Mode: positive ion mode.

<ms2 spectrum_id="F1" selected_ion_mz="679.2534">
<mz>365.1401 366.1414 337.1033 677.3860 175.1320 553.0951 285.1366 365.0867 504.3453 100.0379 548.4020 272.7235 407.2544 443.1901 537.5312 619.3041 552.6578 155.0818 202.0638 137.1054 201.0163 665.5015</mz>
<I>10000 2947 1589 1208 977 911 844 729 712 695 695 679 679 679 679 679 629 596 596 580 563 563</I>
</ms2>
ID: Tentative composition C36H35N6O8+. A better scan would help confirm this. Confidence 0.80. Retention 7.7 min.

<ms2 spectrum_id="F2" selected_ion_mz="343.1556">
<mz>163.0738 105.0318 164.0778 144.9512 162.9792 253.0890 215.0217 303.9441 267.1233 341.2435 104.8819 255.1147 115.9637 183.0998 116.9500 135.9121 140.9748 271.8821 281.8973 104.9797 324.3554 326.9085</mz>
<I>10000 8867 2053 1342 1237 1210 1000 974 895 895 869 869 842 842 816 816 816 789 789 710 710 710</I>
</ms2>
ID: Composition C20H23O5+; not identified further. A better scan would help confirm this. Some main peaks are unassigned, so the spectrum may be mixed. Retention 7.8 min.

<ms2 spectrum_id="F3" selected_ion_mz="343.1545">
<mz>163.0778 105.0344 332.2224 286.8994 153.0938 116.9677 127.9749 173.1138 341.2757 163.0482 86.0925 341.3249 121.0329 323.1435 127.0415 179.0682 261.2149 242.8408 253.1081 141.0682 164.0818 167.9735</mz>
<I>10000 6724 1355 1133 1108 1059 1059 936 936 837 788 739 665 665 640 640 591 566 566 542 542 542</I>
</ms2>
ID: [M+H]+ of C20H22O5; best candidate, uncertain: Di(propylene glycol) dibenzoate, CC(COCC(C)OC(=O)c1ccccc1)OC(=O)c1ccccc1. Some main peaks are unassigned, so the spectrum may be mixed. Retention 7.8 min.

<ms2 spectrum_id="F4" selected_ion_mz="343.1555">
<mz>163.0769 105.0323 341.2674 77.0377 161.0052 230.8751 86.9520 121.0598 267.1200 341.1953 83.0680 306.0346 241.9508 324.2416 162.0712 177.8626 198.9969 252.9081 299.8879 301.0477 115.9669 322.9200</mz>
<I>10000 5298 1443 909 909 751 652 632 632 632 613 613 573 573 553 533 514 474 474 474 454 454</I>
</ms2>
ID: Composition C20H23O5+; not identified further. A better scan would help confirm this. Retention 7.8 min.

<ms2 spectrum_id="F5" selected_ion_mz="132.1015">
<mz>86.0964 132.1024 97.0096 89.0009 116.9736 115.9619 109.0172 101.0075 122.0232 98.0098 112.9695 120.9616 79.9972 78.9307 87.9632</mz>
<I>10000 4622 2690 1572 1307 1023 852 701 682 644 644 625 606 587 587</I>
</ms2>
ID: Losses from the precursor: CH2O2 to 86.0964. C6H14NO2+; most likely C6H13NO2 as [M+H]+. No structure assigned. A better scan would help confirm this. Confidence 0.89. Retention 7.8 min.
Possible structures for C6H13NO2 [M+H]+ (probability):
Leucine, CC(C)CC(N)C(=O)O 0.11
Isoleucine, CCC(C)C(N)C(=O)O 0.05
Norleucine, CCCCC(N)C(=O)O 0.03
not listed 0.81

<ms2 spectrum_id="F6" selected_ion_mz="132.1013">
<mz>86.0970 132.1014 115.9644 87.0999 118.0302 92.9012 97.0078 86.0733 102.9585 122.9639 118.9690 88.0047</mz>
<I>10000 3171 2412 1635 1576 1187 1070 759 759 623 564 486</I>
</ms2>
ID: C6H14NO2+; most likely C6H13NO2 as [M+H]+. No structure assigned. A better scan would help confirm this. Confidence 0.73. Retention 7.8 min.
Possible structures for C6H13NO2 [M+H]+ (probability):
Leucine, CC(C)CC(N)C(=O)O 0.47
Isoleucine, CCC(C)C(N)C(=O)O 0.04
not listed 0.49

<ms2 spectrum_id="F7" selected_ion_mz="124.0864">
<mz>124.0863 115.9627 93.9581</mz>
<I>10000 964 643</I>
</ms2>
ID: Tentative composition C6H10N3+. A better scan would help confirm this. Retention 7.8 min.

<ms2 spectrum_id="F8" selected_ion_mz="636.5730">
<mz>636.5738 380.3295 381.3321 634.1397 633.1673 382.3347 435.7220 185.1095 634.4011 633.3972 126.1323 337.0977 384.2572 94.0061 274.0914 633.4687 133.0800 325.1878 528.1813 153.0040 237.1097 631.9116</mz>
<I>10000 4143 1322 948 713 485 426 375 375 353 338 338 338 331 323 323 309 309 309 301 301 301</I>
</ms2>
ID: No confident match or formula. Retention 7.9 min.

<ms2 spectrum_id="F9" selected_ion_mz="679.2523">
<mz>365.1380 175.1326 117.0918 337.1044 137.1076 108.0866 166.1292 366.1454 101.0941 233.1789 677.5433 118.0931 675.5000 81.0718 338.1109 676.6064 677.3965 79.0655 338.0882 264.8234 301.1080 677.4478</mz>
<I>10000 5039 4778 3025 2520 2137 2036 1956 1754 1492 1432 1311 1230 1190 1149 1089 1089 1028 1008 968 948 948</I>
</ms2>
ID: Tentative composition C36H35N6O8+. Confidence 0.57. Retention 7.9 min.

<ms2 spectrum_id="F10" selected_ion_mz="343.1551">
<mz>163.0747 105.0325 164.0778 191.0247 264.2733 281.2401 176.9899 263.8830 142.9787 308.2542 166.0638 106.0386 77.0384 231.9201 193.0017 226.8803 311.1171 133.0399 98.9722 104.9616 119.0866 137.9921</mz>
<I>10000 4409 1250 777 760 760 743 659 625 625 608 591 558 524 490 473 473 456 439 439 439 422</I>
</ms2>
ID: Tentatively Di(propylene glycol) dibenzoate, CC(COCC(C)OC(=O)c1ccccc1)OC(=O)c1ccccc1 or a related isomer (C20H22O5, [M+H]+). A better scan would help confirm this. Confidence 0.69. Retention 7.9 min.
Possible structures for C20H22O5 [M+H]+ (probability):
Di(propylene glycol) dibenzoate, CC(COCC(C)OC(=O)c1ccccc1)OC(=O)c1ccccc1 0.39
2-(2-benzoyloxypropoxy)propyl benzoate, CC(COC(=O)c1ccccc1)OCC(C)OC(=O)c1ccccc1 0.06
3-(3-benzoyloxypropoxy)propyl benzoate, O=C(OCCCOCCCOC(=O)c1ccccc1)c1ccccc1 0.05
not listed 0.50

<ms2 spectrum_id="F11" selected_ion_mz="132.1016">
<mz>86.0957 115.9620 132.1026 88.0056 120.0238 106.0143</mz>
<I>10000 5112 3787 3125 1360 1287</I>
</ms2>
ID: Losses from the precursor: CH2O2 to 86.0957. C6H14NO2+; most likely C6H13NO2 as [M+H]+. No structure assigned. Retention 7.9 min.

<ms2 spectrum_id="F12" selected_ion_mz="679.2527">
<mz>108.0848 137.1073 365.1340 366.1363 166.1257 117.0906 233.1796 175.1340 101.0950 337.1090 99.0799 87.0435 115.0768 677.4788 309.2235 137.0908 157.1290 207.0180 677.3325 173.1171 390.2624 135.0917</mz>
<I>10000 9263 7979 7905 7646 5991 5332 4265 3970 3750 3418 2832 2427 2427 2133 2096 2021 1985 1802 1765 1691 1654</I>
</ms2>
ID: Tentative composition C36H35N6O8+. A better scan would help confirm this. Confidence 0.79. Retention 7.9 min.

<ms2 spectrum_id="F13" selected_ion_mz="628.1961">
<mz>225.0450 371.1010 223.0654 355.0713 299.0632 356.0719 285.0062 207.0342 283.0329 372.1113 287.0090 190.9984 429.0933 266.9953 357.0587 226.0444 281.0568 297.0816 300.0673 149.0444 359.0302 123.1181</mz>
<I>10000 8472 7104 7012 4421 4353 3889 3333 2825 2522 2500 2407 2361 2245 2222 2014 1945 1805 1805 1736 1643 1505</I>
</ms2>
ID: Likely siloxane background ion. A better scan would help confirm this. Confidence 0.93. Retention 7.9 min.

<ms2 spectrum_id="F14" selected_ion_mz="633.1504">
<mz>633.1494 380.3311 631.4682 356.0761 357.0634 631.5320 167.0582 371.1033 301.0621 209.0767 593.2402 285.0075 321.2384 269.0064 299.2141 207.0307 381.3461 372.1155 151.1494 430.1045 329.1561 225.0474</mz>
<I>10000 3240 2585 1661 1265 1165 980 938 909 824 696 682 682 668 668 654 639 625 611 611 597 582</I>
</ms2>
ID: Tentative composition C33H31Cl2N4O3S+. A better scan would help confirm this. Retention 7.9 min.

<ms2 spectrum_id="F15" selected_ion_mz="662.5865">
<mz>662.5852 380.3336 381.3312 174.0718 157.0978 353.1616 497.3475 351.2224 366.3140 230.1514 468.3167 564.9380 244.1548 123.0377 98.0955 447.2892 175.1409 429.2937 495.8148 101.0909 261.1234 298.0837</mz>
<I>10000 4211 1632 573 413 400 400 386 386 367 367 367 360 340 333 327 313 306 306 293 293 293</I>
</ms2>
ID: Tentative composition C45H76NO2+. Retention 8.0 min.

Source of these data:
Species: Homo sapiens
Acquired on: maXis
Study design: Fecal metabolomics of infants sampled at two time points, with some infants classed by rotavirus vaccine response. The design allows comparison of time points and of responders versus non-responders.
Extract: ethanol extraction
Recent antibiotic use: <1 week
Material: stool
Data set: CMI - UVA Fecal Metabolomics 10.11.2018
Repository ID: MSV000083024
